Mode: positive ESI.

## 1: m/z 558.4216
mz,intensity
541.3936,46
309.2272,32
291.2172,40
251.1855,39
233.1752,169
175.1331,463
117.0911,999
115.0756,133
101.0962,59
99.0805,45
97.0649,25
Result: Tentatively PPG (9), CC(O)COC(C)COC(C)COC(C)COC(C)COC(C)COC(C)COC(C)COC(C)CO (C27H56O10, [M+NH4]+). Likely class: Organooxygen compounds. It comes off at 8.5 min.
Assigned peaks: 233.1752 C12H25O4+ | 175.1331 C9H19O3+ | 117.0911 C6H13O2+ | 115.0756 C6H11O2+ | 101.0962 C6H13O+ | 99.0805 C6H11O+
Chance of each structure for C27H56O10 [M+NH4]+: PPG (9), CC(O)COC(C)COC(C)COC(C)COC(C)COC(C)COC(C)COC(C)COC(C)CO 0.67 | none of these 0.33

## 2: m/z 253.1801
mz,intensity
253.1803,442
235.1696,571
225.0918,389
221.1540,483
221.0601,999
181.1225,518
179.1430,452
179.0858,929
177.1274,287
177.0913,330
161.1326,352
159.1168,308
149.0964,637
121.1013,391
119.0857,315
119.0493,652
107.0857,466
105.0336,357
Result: Ion C15H25O3+, likely [M+H]+ of C15H24O3; structure open. It comes off at 8.6 min.
Assigned peaks: 253.1803 precursor | 235.1696 C15H23O2+ (loss of H2O) | 221.1540 C14H21O2+ (loss of CH4O) | 181.1225 C11H17O2+ (loss of C4H8O) | 179.1430 C12H19O+ (loss of C3H6O2) | 177.1274 C12H17O+ (loss of C3H8O2) | 161.1326 C12H17+ (loss of C3H8O3) | 159.1168 C12H15+ (loss of C3H10O3) | 149.0964 C10H13O+ (loss of C5H12O2) | 121.1013 C9H13+ (loss of C6H12O3) | 119.0857 C9H11+ (loss of C6H14O3) | 119.0493 C8H7O+ (loss of C7H18O2) | 107.0857 C8H11+ (loss of C7H14O3) | 105.0336 C7H5O+ (loss of C8H20O2)

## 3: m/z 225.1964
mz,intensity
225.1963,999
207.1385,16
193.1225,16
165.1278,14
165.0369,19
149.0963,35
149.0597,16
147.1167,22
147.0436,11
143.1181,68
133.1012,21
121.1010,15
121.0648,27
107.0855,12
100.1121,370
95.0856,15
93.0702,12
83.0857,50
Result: Tentatively Dicyclohexylurea, O=C(NC1CCCCC1)NC1CCCCC1 (C13H24N2O, [M+H]+). It comes off at 8.6 min.
Assigned peaks: 225.1963 precursor | 147.1167 C11H15+ (loss of C2H10N2O) | 143.1181 C7H15N2O+ (loss of C6H10) | 133.1012 C10H13+ (loss of C3H12N2O) | 121.1010 C9H13+ (loss of C4H12N2O) | 121.0648 C8H9O+ (loss of C5H16N2) | 100.1121 C6H14N+ (loss of C7H11NO) | 95.0856 C7H11+ (loss of C6H14N2O) | 83.0857 C6H11+ (loss of C7H14N2O)
Chance of each structure for C13H24N2O [M+H]+: Dicyclohexylurea, O=C(NC1CCCCC1)NC1CCCCC1 0.70 | none of these 0.30

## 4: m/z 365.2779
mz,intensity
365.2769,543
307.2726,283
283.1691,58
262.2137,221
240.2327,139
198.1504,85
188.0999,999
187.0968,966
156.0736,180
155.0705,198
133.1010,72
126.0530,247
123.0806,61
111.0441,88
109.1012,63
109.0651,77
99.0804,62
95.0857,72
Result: Tentative composition C19H38N2NaO3+. A better scan would help confirm this. It comes off at 8.6 min.
Assigned peaks: 365.2769 precursor | 307.2726 C17H36N2NaO+ (loss of C2H2O2) | 262.2137 C15H29NNaO+ (loss of C4H9NO2) | 240.2327 C15H30NO+ (loss of C4H8NNaO2) | 155.0705 C8H11O3+ | 133.1010 C10H13+ | 126.0530 C4H9NNaO2+ | 123.0806 C8H11O+ | 111.0441 C6H7O2+ | 109.1012 C8H13+ | 109.0651 C7H9O+ | 99.0804 C6H11O+ | 95.0857 C7H11+

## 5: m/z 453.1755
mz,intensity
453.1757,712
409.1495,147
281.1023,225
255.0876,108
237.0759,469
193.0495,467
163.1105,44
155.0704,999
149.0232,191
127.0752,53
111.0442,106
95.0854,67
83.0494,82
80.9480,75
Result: Tentative composition C22H29O10+. It comes off at 8.7 min.
Assigned peaks: 453.1757 precursor | 409.1495 C20H25O9+ (loss of C2H4O) | 281.1023 C14H17O6+ (loss of C8H12O4) | 237.0759 C12H13O5+ | 193.0495 C10H9O4+ | 155.0704 C8H11O3+ | 149.0232 C8H5O3+ | 127.0752 C7H11O2+ | 111.0442 C6H7O2+ | 95.0854 C7H11+ | 83.0494 C5H7O+

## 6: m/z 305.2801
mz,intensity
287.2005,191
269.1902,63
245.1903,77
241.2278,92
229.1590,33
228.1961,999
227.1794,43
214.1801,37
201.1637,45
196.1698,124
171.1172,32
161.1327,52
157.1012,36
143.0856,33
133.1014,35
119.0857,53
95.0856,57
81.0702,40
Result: Low-mass fragments fit 95.0856 C7H11+. Candidate ion formulas, none certain: C16H37N2O3+ (54% of fragment height). It comes off at 8.7 min.

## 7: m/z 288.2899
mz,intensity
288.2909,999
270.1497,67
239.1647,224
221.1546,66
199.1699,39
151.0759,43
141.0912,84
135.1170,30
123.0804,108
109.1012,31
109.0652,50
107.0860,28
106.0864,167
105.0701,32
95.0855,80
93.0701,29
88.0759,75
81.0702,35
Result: Tentative composition C17H38NO2+. It comes off at 8.7 min.

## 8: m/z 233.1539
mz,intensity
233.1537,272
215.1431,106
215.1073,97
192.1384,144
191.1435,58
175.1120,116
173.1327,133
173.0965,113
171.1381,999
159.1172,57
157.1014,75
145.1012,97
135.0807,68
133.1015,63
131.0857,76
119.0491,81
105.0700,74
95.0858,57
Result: Ion formula C15H21O2+; adduct and structure open. It comes off at 8.7 min.

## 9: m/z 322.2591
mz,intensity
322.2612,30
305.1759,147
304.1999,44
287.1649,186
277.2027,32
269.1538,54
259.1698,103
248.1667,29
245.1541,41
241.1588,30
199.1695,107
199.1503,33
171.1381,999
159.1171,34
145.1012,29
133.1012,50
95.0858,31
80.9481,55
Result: Tentatively 2-[2-(2-ethoxyethoxy)ethoxy]ethyl octanoate, CCCCCCCC(=O)OCCOCCOCCOCC (C16H32O5, [M+NH4]+). It comes off at 8.8 min.
Assigned peaks: 322.2612 precursor | 171.1381 C10H19O2+ (loss of C6H17NO3) | 133.1012 C10H13+ (loss of C6H23NO5)
Chance of each structure for C16H32O5 [M+NH4]+: 2-[2-(2-ethoxyethoxy)ethoxy]ethyl octanoate, CCCCCCCC(=O)OCCOCCOCCOCC 0.59 | 2-[2-(2-ethoxyethoxy)ethoxy]ethyl 2-ethylhexanoate, CCCCC(CC)C(=O)OCCOCCOCCOCC 0.07 | 2-[2-(2-hydroxyethoxy)ethoxy]ethyl decanoate, CCCCCCCCCC(=O)OCCOCCOCCO 0.04 | none of these 0.30

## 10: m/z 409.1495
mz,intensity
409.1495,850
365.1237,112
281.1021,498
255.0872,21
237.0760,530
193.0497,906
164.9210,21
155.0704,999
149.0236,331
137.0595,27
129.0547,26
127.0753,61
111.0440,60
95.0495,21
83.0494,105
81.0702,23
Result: [M+H]+ of C20H24O9; a weak lead is O=C1CCCCC(=O)OCCOC(=O)c2ccccc2C(=O)OCCOCCO1 or something close to it. Likely class: Carboxylic acids and derivatives. It comes off at 8.8 min.
Assigned peaks: 409.1495 precursor | 365.1237 C18H21O8+ (loss of C2H4O) | 281.1021 C14H17O6+ (loss of C6H8O3) | 237.0760 C12H13O5+ (loss of C8H12O4) | 193.0497 C10H9O4+ | 155.0704 C8H11O3+ | 149.0236 C8H5O3+ | 127.0753 C7H11O2+ | 111.0440 C6H7O2+ | 83.0494 C5H7O+
Chance of each structure for C20H24O9 [M+H]+: O=C1CCCCC(=O)OCCOC(=O)c2ccccc2C(=O)OCCOCCO1 0.13 | O=C1CCCCC(=O)OCCOC(=O)c2cccc(c2)C(=O)OCCOCCO1 0.11 | none of these 0.76

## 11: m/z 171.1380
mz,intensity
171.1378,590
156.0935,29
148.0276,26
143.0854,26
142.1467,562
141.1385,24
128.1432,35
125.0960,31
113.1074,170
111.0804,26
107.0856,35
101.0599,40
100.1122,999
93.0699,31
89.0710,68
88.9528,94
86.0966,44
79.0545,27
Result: Ion C10H19O2+, likely [M+H]+ of C10H18O2; structure open. Some main peaks are unassigned, so the spectrum may be mixed. It comes off at 8.9 min.

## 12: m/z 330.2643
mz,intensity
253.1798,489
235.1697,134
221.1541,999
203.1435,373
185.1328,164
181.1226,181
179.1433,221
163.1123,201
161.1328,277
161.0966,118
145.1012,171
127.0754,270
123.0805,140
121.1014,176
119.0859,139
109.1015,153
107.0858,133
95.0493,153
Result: Tentative composition C18H36NO4+. It comes off at 8.9 min.
Assigned peaks: 253.1798 C15H25O3+ (loss of C3H11NO) | 235.1697 C15H23O2+ (loss of C3H13NO2) | 181.1226 C11H17O2+ (loss of C7H19NO2) | 179.1433 C12H19O+ (loss of C6H17NO3) | 163.1123 C11H15O+ (loss of C7H21NO3) | 161.1328 C12H17+ (loss of C6H19NO4) | 161.0966 C11H13O+ (loss of C7H23NO3) | 145.1012 C11H13+ (loss of C7H23NO4) | 127.0754 C7H11O2+ | 123.0805 C8H11O+ | 121.1014 C9H13+ | 119.0859 C9H11+ | 109.1015 C8H13+ | 107.0858 C8H11+ | 95.0493 C6H7O+

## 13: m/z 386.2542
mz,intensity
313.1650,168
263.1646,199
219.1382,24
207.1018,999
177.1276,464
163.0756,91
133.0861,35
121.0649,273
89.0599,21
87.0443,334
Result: Likely Cc1cc(CCC(=O)OCCOCCOCCO)cc(C(C)(C)C)c1O (C20H32O6, [M+NH4]+). Likely class: Benzene and substituted derivatives. It comes off at 8.9 min.
Assigned peaks: 313.1650 C16H25O6+ (*c1cc(CCC(=O)OCCOCCOCCO)cc(C)c1O) | 207.1018 C12H15O3+ (loss of C8H21NO3) | 177.1276 C12H17O+ (*Cc1cc(C)c(O)c(C(C)(C)C)c1) | 163.0756 C10H11O2+ | 121.0649 C8H9O+ | 87.0443 C4H7O2+
Chance of each structure for C20H32O6 [M+NH4]+: Cc1cc(CCC(=O)OCCOCCOCCO)cc(C(C)(C)C)c1O 0.80 | none of these 0.20

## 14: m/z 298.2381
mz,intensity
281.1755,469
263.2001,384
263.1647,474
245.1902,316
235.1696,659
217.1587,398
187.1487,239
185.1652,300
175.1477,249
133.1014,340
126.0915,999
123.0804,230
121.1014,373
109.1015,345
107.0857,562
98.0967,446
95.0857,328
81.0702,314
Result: Tentative composition C17H32NO3+. It comes off at 9.0 min.
Assigned peaks: 263.2001 C17H27O2+ (loss of H2O + NH3) | 245.1902 C17H25O+ (loss of 2 H2O + NH3) | 235.1696 C15H23O2+ (loss of C2H9NO) | 217.1587 C15H21O+ (loss of C2H11NO2) | 187.1487 C14H19+ (loss of C3H13NO3) | 133.1014 C10H13+ (loss of C7H19NO3) | 123.0804 C8H11O+ (loss of C9H21NO2) | 121.1014 C9H13+ (loss of C8H19NO3) | 109.1015 C8H13+ (loss of C9H19NO3) | 107.0857 C8H11+ (loss of C9H21NO3) | 95.0857 C7H11+ | 81.0702 C6H9+

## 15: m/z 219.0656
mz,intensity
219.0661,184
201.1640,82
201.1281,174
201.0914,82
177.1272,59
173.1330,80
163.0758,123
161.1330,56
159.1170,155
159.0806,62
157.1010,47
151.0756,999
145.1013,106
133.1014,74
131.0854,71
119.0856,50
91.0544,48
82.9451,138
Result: Tentative composition C12H11O4+. May be an in-source fragment. It comes off at 9.0 min.
Assigned peaks: 219.0661 precursor | 163.0758 C10H11O2+ (loss of C2O2) | 131.0854 C10H11+ (loss of C2O4) | 119.0856 C9H11+ (loss of C3O4) | 91.0544 C7H7+ (loss of C5H4O4)

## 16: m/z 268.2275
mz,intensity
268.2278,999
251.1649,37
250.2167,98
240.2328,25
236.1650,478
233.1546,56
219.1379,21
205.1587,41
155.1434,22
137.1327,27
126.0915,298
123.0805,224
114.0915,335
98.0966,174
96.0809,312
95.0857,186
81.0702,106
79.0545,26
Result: Ion formula C16H30NO2+; adduct and structure open. It comes off at 9.0 min.
Assigned peaks: 268.2278 precursor | 250.2167 C16H28NO+ (loss of H2O) | 240.2328 C15H30NO+ (loss of CO) | 205.1587 C14H21O+ (loss of C2H9NO) | 155.1434 C10H19O+ (loss of C6H11NO) | 137.1327 C10H17+ (loss of C6H13NO2) | 126.0915 C7H12NO+ (loss of C9H18O) | 123.0805 C8H11O+ (loss of C8H19NO) | 114.0915 C6H12NO+ (loss of C10H18O) | 98.0966 C6H12N+ (loss of C10H18O2) | 96.0809 C6H10N+ (loss of C10H20O2) | 95.0857 C7H11+ (loss of C9H19NO2) | 81.0702 C6H9+ (loss of C10H21NO2) | 79.0545 C6H7+ (loss of C10H23NO2)

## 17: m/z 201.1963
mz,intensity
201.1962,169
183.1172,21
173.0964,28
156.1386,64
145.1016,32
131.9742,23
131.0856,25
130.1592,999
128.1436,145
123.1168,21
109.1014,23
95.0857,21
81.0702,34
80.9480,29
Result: Ion C11H25N2O+, likely [M+H]+ of C11H24N2O; structure open. It comes off at 9.0 min.
Assigned peaks: 201.1962 precursor | 156.1386 C9H18NO+ (loss of C2H7N) | 130.1592 C8H20N+ (loss of C3H5NO) | 128.1436 C8H18N+ (loss of C3H7NO)

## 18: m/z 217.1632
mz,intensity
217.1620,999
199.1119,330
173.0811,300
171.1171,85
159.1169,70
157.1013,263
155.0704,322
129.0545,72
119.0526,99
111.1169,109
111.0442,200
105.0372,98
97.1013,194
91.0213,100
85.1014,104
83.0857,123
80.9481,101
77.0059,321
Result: Low-mass fragments fit 111.1169 C8H15+, 97.1013 C7H13+, 85.1014 C6H13+, 83.0857 C6H11+. It comes off at 9.0 min.

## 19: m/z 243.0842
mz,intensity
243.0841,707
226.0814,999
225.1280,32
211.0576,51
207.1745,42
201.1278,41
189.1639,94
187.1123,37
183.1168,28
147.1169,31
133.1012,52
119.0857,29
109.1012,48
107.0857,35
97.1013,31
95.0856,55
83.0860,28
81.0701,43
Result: Ion C15H15OS+, likely [M+H]+ of C15H14OS; structure open. It comes off at 9.0 min.
Assigned peaks: 243.0841 precursor | 226.0814 C15H14S+• | 211.0576 C14H11S+ (loss of CH4O) | 95.0856 C7H11+ (loss of C8H4OS) | 81.0701 C6H9+ (loss of C9H6OS)
Chance of each structure for C15H14OS [M+H]+: 9,9-dimethylthioxanthene 10-oxide, CC1(C)c2ccccc2S(=O)c2ccccc21 0.10 | 2,7-dimethyl-9H-thioxanthene 10-oxide, Cc1ccc2c(c1)Cc1cc(C)ccc1S2=O 0.07 | 2-ethyl-8-methyldibenzothiophene 5-oxide, CCc1ccc2c(c1)-c1cc(C)ccc1S2=O 0.04 | 1,2-dimethyl-9H-thioxanthene 10-oxide, Cc1ccc2c(c1C)Cc1ccccc1S2=O 0.04 | none of these 0.75

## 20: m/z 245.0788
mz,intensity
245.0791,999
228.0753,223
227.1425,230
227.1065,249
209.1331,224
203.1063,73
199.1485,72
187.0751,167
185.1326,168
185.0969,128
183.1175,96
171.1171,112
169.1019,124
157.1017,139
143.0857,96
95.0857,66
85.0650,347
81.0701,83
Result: Tentative composition C12H14NaO4+. A better scan would help confirm this. It comes off at 9.1 min.

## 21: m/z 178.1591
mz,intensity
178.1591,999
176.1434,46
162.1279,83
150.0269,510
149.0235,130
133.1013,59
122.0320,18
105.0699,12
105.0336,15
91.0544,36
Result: Ion formula C12H20N+; adduct and structure open. It comes off at 9.1 min.

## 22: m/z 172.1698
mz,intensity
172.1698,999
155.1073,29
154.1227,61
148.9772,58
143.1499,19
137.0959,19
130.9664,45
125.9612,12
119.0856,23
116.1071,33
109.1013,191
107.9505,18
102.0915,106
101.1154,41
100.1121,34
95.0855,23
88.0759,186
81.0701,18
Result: Ion C10H22NO+, likely [M+H]+ of C10H21NO; structure open. A better scan would help confirm this. It comes off at 9.2 min.
Assigned peaks: 172.1698 precursor | 116.1071 C6H14NO+ (loss of C4H8) | 109.1013 C8H13+ (loss of C2H9NO) | 102.0915 C5H12NO+ (loss of C5H10) | 100.1121 C6H14N+ (loss of C4H8O) | 95.0855 C7H11+ (loss of C3H11NO) | 88.0759 C4H10NO+ (loss of C6H12) | 81.0701 C6H9+ (loss of C4H13NO)
Chance of each structure for C10H21NO [M+H]+: Decanamide, CCCCCCCCCC(N)=O 0.11 | N,N-Dimethyloctanamide, CCCCCCCC(=O)N(C)C 0.06 | none of these 0.83

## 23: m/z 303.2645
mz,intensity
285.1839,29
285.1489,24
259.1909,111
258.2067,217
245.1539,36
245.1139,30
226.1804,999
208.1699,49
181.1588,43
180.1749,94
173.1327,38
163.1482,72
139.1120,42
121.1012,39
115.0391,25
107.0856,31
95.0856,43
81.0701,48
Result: Tentative composition C16H35N2O3+. It comes off at 9.2 min.
Assigned peaks: 258.2067 C14H28NO3+ (loss of C2H7N) | 226.1804 C13H24NO2+ (loss of C3H11NO) | 208.1699 C13H22NO+ (loss of C3H13NO2) | 163.1482 C12H19+ (loss of C4H16N2O3) | 139.1120 C9H15O+ (loss of C7H20N2O2) | 95.0856 C7H11+ | 81.0701 C6H9+

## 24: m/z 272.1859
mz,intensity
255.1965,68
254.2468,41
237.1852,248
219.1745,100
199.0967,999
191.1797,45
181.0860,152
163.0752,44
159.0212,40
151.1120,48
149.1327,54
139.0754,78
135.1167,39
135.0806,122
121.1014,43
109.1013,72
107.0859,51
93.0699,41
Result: Ion C14H26NO4+, likely [M+NH4]+ of C14H22O4; structure open. It comes off at 9.3 min.
Assigned peaks: 199.0967 C10H15O4+ (loss of C4H11N) | 151.1120 C10H15O+ (loss of C4H11NO3) | 149.1327 C11H17+ (loss of C3H9NO4) | 139.0754 C8H11O2+ (loss of C6H15NO2) | 135.0806 C9H11O+ (loss of C5H15NO3) | 121.1014 C9H13+ (loss of C5H13NO4) | 109.1013 C8H13+ (loss of C6H13NO4) | 107.0859 C8H11+ (loss of C6H15NO4) | 93.0699 C7H9+ (loss of C7H17NO4)

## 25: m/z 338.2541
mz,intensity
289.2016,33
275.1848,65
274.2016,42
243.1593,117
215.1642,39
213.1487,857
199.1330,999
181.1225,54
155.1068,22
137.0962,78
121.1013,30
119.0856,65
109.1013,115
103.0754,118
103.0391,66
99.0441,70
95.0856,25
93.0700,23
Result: Ion C16H36NO6+, likely [M+NH4]+ of C16H32O6; structure open. Some main peaks are unassigned, so the spectrum may be mixed. It comes off at 9.4 min.

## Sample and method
Source given for the study: environmental samples
Acquired on: Q Exactive
Study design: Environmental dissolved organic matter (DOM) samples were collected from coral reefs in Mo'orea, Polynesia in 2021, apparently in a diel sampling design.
Material: reef water dissolved organic matter
Setting: coral reef
Data set: Moorea2021 Diel PearlJam Recharge
Keywords: Coral reefs, DOM
Repository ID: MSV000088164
